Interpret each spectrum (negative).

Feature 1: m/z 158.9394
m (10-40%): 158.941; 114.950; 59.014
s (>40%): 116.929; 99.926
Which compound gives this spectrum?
Reads as inorganic or metal-containing ion. Eluted at 653 s. CE 77.

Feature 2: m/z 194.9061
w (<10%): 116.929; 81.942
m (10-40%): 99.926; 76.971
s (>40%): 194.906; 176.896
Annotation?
Reads as inorganic or metal-containing ion. Eluted at 654 s. CE 77.

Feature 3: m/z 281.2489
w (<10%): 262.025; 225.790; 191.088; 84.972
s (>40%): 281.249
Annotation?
Ion formula C18H33O2-; adduct and structure open. Eluted at 654 s. CE 77.

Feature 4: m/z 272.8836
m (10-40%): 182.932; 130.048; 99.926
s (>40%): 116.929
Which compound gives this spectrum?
Reads as inorganic or metal-containing ion. A better scan would help confirm this. Eluted at 655 s. CE 77.

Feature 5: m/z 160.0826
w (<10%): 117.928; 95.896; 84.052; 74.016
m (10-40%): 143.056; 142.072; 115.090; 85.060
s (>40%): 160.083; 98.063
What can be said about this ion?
Precursor loses NH3 to 143.056, H2O to 142.072. Eluted at 655 s. CE 77.

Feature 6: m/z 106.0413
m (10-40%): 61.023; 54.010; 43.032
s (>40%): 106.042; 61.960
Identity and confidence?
Best ion formula, uncertain: C5H4N3-. Eluted at 655 s. CE 77.

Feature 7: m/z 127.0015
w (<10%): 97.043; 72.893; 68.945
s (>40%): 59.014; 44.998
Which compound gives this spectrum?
Reads as salt cluster ion (C3H4O4Na-). A better scan would help confirm this. Eluted at 656 s. CE 77.

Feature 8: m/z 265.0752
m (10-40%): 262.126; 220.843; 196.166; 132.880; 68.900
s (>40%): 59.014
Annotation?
Best ion formula, uncertain: C10H17O6S-. Much of the strong signal is not assigned to this ion. Eluted at 656 s. CE 77.

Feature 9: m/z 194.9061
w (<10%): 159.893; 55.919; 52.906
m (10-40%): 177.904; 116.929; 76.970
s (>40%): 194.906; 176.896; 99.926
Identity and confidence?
Reads as inorganic or metal-containing ion. Eluted at 657 s. CE 77.

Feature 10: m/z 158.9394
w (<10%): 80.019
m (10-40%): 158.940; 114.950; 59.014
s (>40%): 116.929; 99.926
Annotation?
Reads as inorganic or metal-containing ion. Eluted at 657 s. CE 77.

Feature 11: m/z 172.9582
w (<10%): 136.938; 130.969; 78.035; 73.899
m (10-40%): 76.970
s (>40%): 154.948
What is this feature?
Best ion formula, uncertain: C2H5O5S2-. A better scan would help confirm this. Eluted at 657 s. CE 77.

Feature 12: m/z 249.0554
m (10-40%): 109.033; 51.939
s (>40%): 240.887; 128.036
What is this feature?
Fragment formulas: 128.036 C5H6NO3-, 109.033 C3H9O2S-. [M-H]- of C8H14N2O5S; a weak lead is gamma-Glutamylcysteine, NC(CCC(=O)NC(CS)C(=O)O)C(=O)O or something close to it. Class: Carboxylic acids and derivatives. Eluted at 657 s. CE 77.
Structure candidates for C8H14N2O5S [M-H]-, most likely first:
  gamma-Glutamylcysteine, NC(CCC(=O)NC(CS)C(=O)O)C(=O)O, p=48%
  Cys-Glu, NC(CS)C(=O)NC(CCC(=O)O)C(=O)O, p=15%
  glutamylcysteine, NC(CCC(=O)O)C(=O)NC(CS)C(=O)O, p=10%
  none of these, p=27%

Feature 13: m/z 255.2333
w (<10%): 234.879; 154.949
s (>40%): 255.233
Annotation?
Ion formula C16H31O2-; adduct and structure open. A better scan would help confirm this. Eluted at 657 s. CE 77.

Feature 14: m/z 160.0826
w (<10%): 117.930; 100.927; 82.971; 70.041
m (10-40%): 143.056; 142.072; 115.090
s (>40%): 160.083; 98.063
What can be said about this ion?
Precursor loses NH3 to 143.056, H2O to 142.072. Eluted at 658 s. CE 77.

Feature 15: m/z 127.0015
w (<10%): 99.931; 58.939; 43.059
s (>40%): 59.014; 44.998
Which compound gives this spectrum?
Reads as salt cluster ion (C3H4O4Na-). A better scan would help confirm this. Eluted at 659 s. CE 77.

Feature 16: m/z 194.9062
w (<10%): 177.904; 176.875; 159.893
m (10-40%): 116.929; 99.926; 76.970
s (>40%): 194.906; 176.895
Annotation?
Reads as inorganic or metal-containing ion. Eluted at 660 s. CE 77.

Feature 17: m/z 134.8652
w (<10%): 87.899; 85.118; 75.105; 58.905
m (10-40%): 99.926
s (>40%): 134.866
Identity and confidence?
Reads as inorganic or metal-containing ion. The spectrum may be mixed. Eluted at 660 s. CE 77.

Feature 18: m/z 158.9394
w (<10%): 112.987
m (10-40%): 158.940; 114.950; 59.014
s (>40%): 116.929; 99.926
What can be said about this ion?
Reads as inorganic or metal-containing ion. Eluted at 661 s. CE 77.

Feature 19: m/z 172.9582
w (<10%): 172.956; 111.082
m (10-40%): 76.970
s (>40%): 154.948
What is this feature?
Best ion formula, uncertain: C2H5O5S2-. A better scan would help confirm this. Eluted at 661 s. CE 77.

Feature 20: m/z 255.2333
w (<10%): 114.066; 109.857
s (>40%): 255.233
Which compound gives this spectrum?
Best ion formula, uncertain: C16H31O2-. A better scan would help confirm this. Eluted at 661 s. CE 77.

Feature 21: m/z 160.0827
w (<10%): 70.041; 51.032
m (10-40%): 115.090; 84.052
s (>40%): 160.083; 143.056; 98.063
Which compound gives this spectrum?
Precursor loses NH3 to 143.056. Eluted at 661 s. CE 77.

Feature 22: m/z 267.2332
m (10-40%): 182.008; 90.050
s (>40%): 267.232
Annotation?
Best ion formula, uncertain: C17H31O2-. A better scan would help confirm this. Eluted at 662 s. CE 77.

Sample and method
Species: Escherichia coli
Acquired on: Thermo Orbitrap Exploris 240
Preparation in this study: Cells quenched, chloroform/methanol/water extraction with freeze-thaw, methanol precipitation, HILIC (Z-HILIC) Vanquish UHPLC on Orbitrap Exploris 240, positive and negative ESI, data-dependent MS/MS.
This injection: time: 4 h; material: bacterial cell pellet; dose: 4x MIC; strain: clinical isolate
Title: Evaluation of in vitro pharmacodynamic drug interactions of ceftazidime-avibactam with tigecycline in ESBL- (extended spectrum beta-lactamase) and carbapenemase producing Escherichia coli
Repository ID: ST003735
